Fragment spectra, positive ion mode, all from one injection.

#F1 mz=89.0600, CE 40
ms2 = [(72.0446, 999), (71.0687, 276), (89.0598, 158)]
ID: Tentative composition C4H9O2+. Possibly formed in the source. Eluted at 3.5 min.

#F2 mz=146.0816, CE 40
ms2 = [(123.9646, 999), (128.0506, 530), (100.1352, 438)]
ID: Tentative composition C6H12NO3+. Eluted at 3.4 min.

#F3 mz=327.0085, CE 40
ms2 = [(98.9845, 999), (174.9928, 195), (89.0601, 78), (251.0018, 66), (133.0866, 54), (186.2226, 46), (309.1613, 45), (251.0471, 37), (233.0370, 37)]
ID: Tentative composition C9H19Cl3O4P+. Class: Organic phosphoric acids and derivatives. (p = 0.88). Eluted at 3.5 min.
Possible structures for C9H18Cl3O4P [M+H]+ (probability): Tris(1-chloro-2-propyl)phosphate, CC(CCl)OP(=O)(OC(C)CCl)OC(C)CCl, p=0.30 | Tris(2-chloropropyl) phosphate, CC(Cl)COP(=O)(OCC(C)Cl)OCC(C)Cl, p=0.04 | something else, p=0.66

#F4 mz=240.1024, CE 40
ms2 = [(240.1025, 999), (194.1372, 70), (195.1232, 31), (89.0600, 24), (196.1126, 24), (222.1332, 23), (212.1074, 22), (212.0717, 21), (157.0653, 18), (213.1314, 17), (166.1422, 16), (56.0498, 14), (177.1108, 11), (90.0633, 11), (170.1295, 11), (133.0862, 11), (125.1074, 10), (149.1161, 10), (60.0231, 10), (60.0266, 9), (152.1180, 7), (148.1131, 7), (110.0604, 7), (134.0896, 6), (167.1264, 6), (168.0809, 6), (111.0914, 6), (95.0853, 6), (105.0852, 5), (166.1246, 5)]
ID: Tentative composition C15H14NO2+. The call may need more than this one scan. The spectrum may be mixed. Eluted at 3.7 min.

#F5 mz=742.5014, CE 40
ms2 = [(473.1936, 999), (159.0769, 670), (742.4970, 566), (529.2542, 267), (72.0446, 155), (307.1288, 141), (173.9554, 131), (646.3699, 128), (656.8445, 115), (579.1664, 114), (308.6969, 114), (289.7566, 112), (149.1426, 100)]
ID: Fragments with one fitting formula: 159.0769 C6H11N2O3+, 72.0446 C3H6NO+. Ranked ion formulas (unconfirmed): C42H68N3O8+, score 0.19. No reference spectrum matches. Eluted at 3.5 min.

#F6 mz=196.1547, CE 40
ms2 = [(72.0809, 999), (89.0599, 560, "C4H9O2+"), (90.0634, 506), (100.0758, 360), (125.0066, 316), (134.0891, 177), (71.0730, 166), (114.0913, 150), (168.0482, 103), (138.0219, 101), (56.0498, 81), (59.0495, 81, "C3H7O+"), (133.0860, 80, "C6H13O3+ (loss of C2H9NO)"), (95.0862, 68, "C7H11+"), (151.0610, 66), (70.0653, 64), (124.9983, 63), (139.1248, 56)]
ID: Tentative composition C8H22NO4+. The call may need more than this one scan. (p = 0.75) The spectrum may be mixed. Eluted at 3.5 min.

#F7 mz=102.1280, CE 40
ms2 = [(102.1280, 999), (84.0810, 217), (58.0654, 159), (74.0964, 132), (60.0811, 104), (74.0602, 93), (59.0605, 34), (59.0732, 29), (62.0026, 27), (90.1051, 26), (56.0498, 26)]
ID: The ion is C6H16N+. A better scan would help confirm this. The spectrum may be mixed. Eluted at 3.5 min.

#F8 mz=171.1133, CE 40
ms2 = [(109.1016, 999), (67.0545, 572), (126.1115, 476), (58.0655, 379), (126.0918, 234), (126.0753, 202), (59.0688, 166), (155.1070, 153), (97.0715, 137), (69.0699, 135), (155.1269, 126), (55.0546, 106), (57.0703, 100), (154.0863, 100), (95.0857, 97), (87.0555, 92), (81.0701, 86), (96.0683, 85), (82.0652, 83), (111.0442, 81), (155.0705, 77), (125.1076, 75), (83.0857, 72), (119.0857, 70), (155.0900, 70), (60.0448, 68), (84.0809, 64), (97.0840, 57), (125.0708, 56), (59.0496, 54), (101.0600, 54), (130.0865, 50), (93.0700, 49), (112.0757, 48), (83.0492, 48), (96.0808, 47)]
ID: Tentative composition C8H15N2O2+. The spectrum may be mixed. Eluted at 3.6 min.

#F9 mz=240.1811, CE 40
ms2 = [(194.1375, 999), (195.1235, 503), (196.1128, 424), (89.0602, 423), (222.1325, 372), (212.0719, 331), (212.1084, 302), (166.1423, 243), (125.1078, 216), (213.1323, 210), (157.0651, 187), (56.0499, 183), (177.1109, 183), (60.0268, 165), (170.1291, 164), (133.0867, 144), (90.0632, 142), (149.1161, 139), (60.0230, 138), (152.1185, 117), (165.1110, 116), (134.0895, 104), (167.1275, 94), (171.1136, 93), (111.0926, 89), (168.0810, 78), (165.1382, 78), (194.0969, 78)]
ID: Tentative composition C10H26NO5+. The call may need more than this one scan. The spectrum may be mixed. Eluted at 3.6 min.

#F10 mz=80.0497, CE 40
ms2 = [(80.0497, 999, "C5H6N+ (precursor)"), (53.0389, 21, "C4H5+ (loss of HCN)"), (51.3310, 11)]
ID: The ion is C5H6N+. Possibly formed in the source. (p = 0.98). Eluted at 3.6 min.

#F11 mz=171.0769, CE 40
ms2 = [(171.0770, 999, "C7H11N2O3+ (precursor)"), (125.1076, 895), (58.0655, 796, "C3H8N+"), (125.0713, 446, "C6H9N2O+ (loss of CH2O2)"), (96.0686, 325), (154.1230, 193), (96.0808, 141, "C6H10N+ (loss of CHNO3)"), (108.0810, 88), (114.0919, 83), (154.0862, 77), (153.1390, 70), (55.0546, 68, "C4H7+"), (113.1076, 58), (97.0762, 57, "C5H9N2+ (loss of C2H2O3)"), (82.0653, 44, "C5H8N+ (loss of C2H3NO3)"), (79.0544, 39, "C6H7+ (loss of CH4N2O3)"), (142.0868, 36), (72.0809, 33), (81.0575, 32), (126.0918, 31), (69.0700, 30)]
ID: Tentative composition C7H11N2O3+. (p = 0.63) The spectrum may be mixed. Eluted at 3.5 min.
Possible structures for C7H10N2O3 [M+H]+ (probability): 1-methyl-5-imidazolelactic acid, Cn1cncc1CC(O)C(=O)O, p=0.49 | something else, p=0.51

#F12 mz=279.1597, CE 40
ms2 = [(85.0287, 999, "C4H5O2+"), (149.0238, 367, "C8H5O3+"), (150.0272, 347), (91.0546, 97, "C7H7+"), (60.0812, 82), (239.1391, 75), (221.0809, 59, "C12H13O4+ (loss of C4H10)"), (57.0701, 39), (144.1018, 36), (113.0593, 35), (81.0698, 35)]
ID: Ion C16H23O4+, likely [M+H]+ of C16H22O4; structure open. (p = 0.84). Eluted at 3.5 min.

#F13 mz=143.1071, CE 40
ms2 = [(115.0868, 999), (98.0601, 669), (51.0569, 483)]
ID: The ion is C8H15O2+. Eluted at 3.7 min.

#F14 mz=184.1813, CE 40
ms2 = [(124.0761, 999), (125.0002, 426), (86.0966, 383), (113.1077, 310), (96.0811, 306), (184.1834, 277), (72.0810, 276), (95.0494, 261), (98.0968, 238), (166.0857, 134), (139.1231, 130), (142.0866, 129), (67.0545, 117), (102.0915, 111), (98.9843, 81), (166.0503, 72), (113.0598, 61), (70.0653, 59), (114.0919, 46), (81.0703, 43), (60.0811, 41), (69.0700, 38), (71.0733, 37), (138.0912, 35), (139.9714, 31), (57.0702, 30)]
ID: Tentative composition C10H22N3+. The call may need more than this one scan. The spectrum may be mixed. Eluted at 3.6 min.

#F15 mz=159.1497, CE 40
ms2 = [(72.0810, 999, "C4H10N+ (loss of C4H9NO)"), (72.0446, 688, "C3H6NO+ (loss of C5H13N)"), (98.0968, 369, "C6H12N+ (loss of C2H7NO)"), (116.1072, 305, "C6H14NO+ (loss of C2H5N)"), (117.9596, 301), (70.0654, 290, "C4H8N+ (loss of C4H11NO)"), (132.0808, 290), (131.0858, 198), (60.0811, 172, "C3H10N+ (loss of C5H9NO)"), (142.1230, 157, "C8H16NO+ (loss of NH3)"), (115.1229, 125, "C6H15N2+ (loss of C2H4O)"), (76.9332, 119), (130.0660, 105), (100.0763, 92, "C5H10NO+ (loss of C3H9N)"), (144.0941, 91), (135.9708, 88), (117.0707, 88), (58.0657, 77, "C3H8N+"), (70.0293, 69, "C3H4NO+ (loss of C5H15N)"), (131.0502, 68), (103.0946, 63), (88.0399, 63), (57.0338, 61, "C3H5O+")]
ID: Ion C8H19N2O+, likely [M+H]+ of C8H18N2O; structure open. (p = 0.86) The spectrum may be mixed. Eluted at 3.6 min.

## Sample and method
Acquired on: Thermo Q Exactive HF-X Orbitrap
Study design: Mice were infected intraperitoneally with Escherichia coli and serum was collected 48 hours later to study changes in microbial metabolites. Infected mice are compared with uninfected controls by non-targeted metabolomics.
Run type: pooled QC
Method: positive ion data-dependent MS/MS
Sample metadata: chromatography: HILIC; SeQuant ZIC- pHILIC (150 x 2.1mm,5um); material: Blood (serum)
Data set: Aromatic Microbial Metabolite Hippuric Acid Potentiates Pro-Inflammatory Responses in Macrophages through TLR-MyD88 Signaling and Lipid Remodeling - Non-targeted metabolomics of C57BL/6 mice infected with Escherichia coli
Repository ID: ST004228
